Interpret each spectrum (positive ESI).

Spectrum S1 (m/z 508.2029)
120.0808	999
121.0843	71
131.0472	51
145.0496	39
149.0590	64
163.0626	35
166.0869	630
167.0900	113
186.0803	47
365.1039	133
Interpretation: By mass alone: 166.0869 C9H12NO2+, 120.0808 C8H10N+. RT = 29 s

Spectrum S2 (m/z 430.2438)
115.0405	89
116.0465	47
123.1172	74	C9H15+
159.0657	409	C7H11O4+
160.0714	58
216.1230	999	C10H18NO4+
217.1237	206
231.9790	49
288.9954	48
430.2403	88	C21H36NO8+ precursor
Interpretation: Ion formula probably C21H36NO8+. This scan alone may not settle the call. RT = 204 s

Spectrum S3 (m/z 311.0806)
92.0500	82	C6H6N+ from *c1ccc(N)cc1
108.0448	375	C6H6NO+
154.0612	134	C6H8N3O2+ from *Nc1cc(OC)nc(OC)n1
155.0681	73
156.0113	250	C6H6NO2S+ from *S(=O)(=O)c1ccc(N)cc1
156.0767	999	C6H10N3O2+ from *Nc1cc(OC)nc(OC)n1
173.0574	139	C9H7N3O+•
218.0226	89	C6H8N3O4S+ from *S(=O)(=O)Nc1cc(OC)nc(OC)n1
245.1034	133	C12H13N4O2+ loss of H2O2S
311.0806	122	C12H15N4O4S+ precursor
Interpretation: [M+H]+ of C12H14N4O4S, probably Sulfadimethoxine, COc1cc(NS(=O)(=O)c2ccc(N)cc2)nc(OC)n1. Class: Benzene and substituted derivatives. RT = 231 s.
Candidates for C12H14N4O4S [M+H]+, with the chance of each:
  Sulfadimethoxine, COc1cc(NS(=O)(=O)c2ccc(N)cc2)nc(OC)n1 (0.78)
  sulphamoprine, COc1cc(OC)nc(NS(=O)(=O)c2ccc(N)cc2)n1 (0.09)
  Sulfadoxine, COc1ncnc(NS(=O)(=O)c2ccc(N)cc2)c1OC (0.05)
  none of these (0.08)

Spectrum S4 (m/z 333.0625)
105.0326	335	C7H5O+
133.0631	71
149.0577	999	C7H10NaO2+
156.0168	77
168.8636	73
178.9657	75
259.0889	75
313.2062	96
331.2030	118
333.0606	588	C12H14N4NaO4S+ precursor
Interpretation: [M+Na]+ of C12H14N4O4S, probably Sulfadimethoxine, COc1cc(NS(=O)(=O)c2ccc(N)cc2)nc(OC)n1. Class: Benzene and substituted derivatives. This ion alone may not settle the call. RT = 231 s

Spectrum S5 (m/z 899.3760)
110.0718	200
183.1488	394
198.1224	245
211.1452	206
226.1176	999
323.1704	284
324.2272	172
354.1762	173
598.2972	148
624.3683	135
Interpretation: Unknown. RT = 300 s

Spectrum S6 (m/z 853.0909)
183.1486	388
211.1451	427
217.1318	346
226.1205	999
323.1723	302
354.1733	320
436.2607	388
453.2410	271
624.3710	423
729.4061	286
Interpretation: No confident match or formula. RT = 305 s

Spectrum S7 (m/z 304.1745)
113.0593	999	C6H9O2+
113.0900	70
114.0636	123
128.9876	37
130.9979	37
151.0232	50	C4H7O6+
194.9375	44
201.0762	72	C9H13O5+
237.0992	177
238.0990	40
Interpretation: Ion formula probably C14H26NO6+. This scan alone may not settle the call. RT = 308 s.
Candidates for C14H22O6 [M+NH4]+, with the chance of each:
  C=C(C)C(=O)OCCOCCOCCOC(=O)C(=C)C (0.30)
  none of these (0.70)

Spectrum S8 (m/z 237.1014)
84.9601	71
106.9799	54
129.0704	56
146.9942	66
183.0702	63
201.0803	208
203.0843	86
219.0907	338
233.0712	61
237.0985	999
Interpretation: Precursor loses H2O to 219.0907, 2 H2O to 201.0803, 3 H2O to 183.0702. By mass alone: 129.0704 C10H9+. RT = 310 s

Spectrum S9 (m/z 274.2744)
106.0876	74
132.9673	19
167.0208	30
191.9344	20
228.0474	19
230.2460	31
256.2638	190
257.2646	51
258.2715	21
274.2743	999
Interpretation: Likely formula C16H35NO2 ([M+H]+, ion C16H36NO2+). RT = 318 s

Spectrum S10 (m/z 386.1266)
157.0485	189	C5H7N3O3+•
202.0931	93	C6H12N5O3+
203.0969	93
214.0824	115
215.0920	100	C11H11N4O+
229.1082	999	C12H13N4O+
230.1139	175
231.1218	427
305.1293	102
386.1214	333
Interpretation: Likely formula C18H19N5O3S ([M+H]+, ion C18H20N5O3S+). This scan alone may not settle the call. RT = 321 s

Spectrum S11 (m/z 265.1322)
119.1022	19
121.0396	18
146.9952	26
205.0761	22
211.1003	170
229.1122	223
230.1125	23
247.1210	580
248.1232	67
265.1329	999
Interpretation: Ion formula probably C17H17N2O+. This scan alone may not settle the call. RT = 367 s

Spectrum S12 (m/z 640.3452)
122.0583	143
188.0919	220	C8H14NO4+
276.0750	77
294.0745	99
337.1021	81
337.2732	999	C21H37O3+
338.2771	205
538.2868	123
556.3060	123
557.3098	179	C25H50O11P+ loss of C4H5NO
Interpretation: Ion formula probably C29H55NO12P+. Class: Glycerophospholipids. RT = 369 s.
Candidates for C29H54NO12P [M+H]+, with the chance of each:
  Hexosyl LPE 18:2, CCCCCC=CCC=CCCCCCCCC(=O)OC(CO)COP(=O)(O)OCCNC1OC(CO)C(O)C(O)C1O (0.15)
  CCCCCC=CCC=CCCCCCCCC(=O)OCC(O)COP(=O)(O)OCCNCC1(O)OCC(O)C(O)C1O (0.05)
  CCCCCC=CCC=CCCCCCCCC(=O)OC(CO)COP(=O)(O)OCCNCC1(O)OCC(O)C(O)C1O (0.05)
  none of these (0.75)

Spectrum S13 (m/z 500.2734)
145.0991	115
195.0026	195	C3H9NaO6P+
337.2731	290	C21H37O3+
361.2773	84
439.2202	200	C21H37NaO6P+ loss of C2H7NO
440.2318	85
457.2342	999	C21H39NaO7P+ loss of C2H5N
458.2322	203
459.2392	78
473.1982	89
Interpretation: Likely the lipid LPE 18:2 (C23H44NO7P, [M+Na]+). RT = 377 s

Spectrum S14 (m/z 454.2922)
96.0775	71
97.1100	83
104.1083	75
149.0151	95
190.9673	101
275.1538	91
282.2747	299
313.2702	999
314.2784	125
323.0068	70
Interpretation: Composition C21H45NO7P+; not identified further. RT = 389 s

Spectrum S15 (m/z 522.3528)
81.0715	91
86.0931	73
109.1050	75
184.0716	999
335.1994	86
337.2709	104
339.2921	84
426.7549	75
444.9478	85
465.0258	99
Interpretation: Composition C26H53NO7P+; not identified further. This scan alone may not settle the call. RT = 396 s

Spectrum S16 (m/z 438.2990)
155.0056	46
183.0462	35
225.1076	34
266.2834	999	C18H36N+
267.2888	202
268.2872	60
284.2914	220
285.2991	116
364.2620	72	C18H39NO4P+ loss of C3H6O2
419.1819	43
Interpretation: Likely the lipid LPE O-16:1 (C21H44NO6P, [M+H]+). This scan alone may not settle the call. RT = 399 s

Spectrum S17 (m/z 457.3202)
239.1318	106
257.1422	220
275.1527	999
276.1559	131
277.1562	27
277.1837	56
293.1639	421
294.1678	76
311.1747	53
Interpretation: Candidate ion formulas, none certain: C23H45N4O3S+ (70% of fragment height). RT = 417 s

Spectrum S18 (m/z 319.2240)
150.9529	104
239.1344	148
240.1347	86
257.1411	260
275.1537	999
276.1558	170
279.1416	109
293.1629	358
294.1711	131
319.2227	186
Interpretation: Ion formula probably C18H32NaO3+. This ion alone may not settle the call. Much of the strong signal is not assigned to this ion. RT = 418 s

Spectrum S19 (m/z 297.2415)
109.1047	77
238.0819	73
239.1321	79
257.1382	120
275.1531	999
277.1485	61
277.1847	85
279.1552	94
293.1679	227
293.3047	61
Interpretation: Ion formula probably C18H33O3+. This scan alone may not settle the call. Much of the strong signal is not assigned to this ion. RT = 420 s

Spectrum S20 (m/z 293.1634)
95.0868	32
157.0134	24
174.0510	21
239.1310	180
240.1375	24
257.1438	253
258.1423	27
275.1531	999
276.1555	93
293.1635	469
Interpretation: Precursor loses H2O to 275.1531. Candidate ion formulas, none certain: C19H21N2O+ (41% of fragment height). The first would be C19H20N2O as [M+H]+. RT = 421 s

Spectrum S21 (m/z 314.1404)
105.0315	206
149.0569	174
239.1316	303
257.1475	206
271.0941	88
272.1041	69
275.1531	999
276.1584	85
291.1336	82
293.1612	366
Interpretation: Ion formula probably C18H20NO4+. This scan alone may not settle the call. Much of the strong signal is not assigned to this ion. RT = 421 s

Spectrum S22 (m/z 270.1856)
144.0813	296	C10H10N+
172.1105	504
173.1145	102
184.1114	214	C13H14N+ loss of C5H10O
186.1297	142
198.1284	87	C14H16N+ loss of C4H8O
201.1469	100
214.1584	999	C15H20N+ loss of C3H4O
215.1586	192
257.1457	179
Interpretation: Likely formula C18H23NO ([M+H]+, ion C18H24NO+). This scan alone may not settle the call. RT = 425 s

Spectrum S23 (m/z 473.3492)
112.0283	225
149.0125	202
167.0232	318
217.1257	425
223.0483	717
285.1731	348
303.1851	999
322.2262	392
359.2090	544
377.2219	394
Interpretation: No annotation. RT = 434 s

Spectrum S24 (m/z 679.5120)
184.0724	173	C9H12O4+•
196.0743	31
281.8940	36
349.1492	34
351.2498	999	C19H36NaO4+
352.2531	198
353.2830	35
367.1999	31
559.2928	34
589.0491	34
Interpretation: Ion formula probably C38H72NaO8+. RT = 448 s

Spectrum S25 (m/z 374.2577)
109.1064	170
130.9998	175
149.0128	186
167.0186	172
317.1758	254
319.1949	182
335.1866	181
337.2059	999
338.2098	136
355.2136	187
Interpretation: Unassigned. RT = 460 s

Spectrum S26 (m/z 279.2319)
77.0391	190	C6H5+
79.0562	197
95.0857	999	C7H11+
107.0878	208
109.1017	538	C8H13+
123.1175	230	C9H15+
131.0856	194	C10H11+
133.1015	190	C10H13+
135.1191	164
149.0219	222
Interpretation: A weak lead: FA 18:3, C18H30O2, [M+H]+. RT = 462 s

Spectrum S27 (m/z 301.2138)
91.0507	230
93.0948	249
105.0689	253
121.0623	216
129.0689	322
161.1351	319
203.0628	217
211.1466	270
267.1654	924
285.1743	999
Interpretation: Ion formula probably C18H30NaO2+. Much of the strong signal is not assigned to this ion. RT = 464 s

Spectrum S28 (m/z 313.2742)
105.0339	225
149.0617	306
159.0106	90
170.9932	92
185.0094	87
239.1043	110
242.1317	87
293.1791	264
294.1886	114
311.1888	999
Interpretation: Ion formula probably C19H37O3+. This ion alone may not settle the call. Much of the strong signal is not assigned to this ion. RT = 474 s

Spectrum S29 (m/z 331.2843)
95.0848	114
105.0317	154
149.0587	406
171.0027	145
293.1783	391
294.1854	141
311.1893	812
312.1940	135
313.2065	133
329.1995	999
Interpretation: Composition C19H39O4+; not identified further. This scan alone may not settle the call. Much of the strong signal is not assigned to this ion. RT = 474 s

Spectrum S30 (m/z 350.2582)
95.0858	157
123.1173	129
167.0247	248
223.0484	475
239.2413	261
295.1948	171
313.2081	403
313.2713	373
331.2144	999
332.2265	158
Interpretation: By mass alone: 123.1173 C9H15+, 95.0858 C7H11+. RT = 477 s

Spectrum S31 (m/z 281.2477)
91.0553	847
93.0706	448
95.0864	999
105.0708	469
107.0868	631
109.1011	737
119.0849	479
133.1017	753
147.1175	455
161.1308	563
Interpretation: Composition C18H33O2+; not identified further. This scan alone may not settle the call. RT = 484 s

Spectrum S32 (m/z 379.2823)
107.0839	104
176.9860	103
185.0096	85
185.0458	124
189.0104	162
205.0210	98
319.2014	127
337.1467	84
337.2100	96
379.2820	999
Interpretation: Composition C21H40NaO4+; not identified further. This ion alone may not settle the call. RT = 486 s

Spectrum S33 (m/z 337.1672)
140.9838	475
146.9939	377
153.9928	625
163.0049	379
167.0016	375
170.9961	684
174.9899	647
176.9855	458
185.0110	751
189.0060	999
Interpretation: Likely metal adduct ion. RT = 489 s

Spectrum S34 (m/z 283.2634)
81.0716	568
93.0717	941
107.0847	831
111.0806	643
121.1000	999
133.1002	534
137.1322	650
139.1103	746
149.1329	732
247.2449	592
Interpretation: Composition C18H35O2+; not identified further. Much of the strong signal is not assigned to this ion. RT = 510 s

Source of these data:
Organism or sample type: Homo sapiens
Acquired on: maXis
Clinical group: healthy
Material: breast milk
Method: positive ESI, C18 RP-UPLC, maXis Impact, 10 uL injection
Extract: methanol-water (4:1)
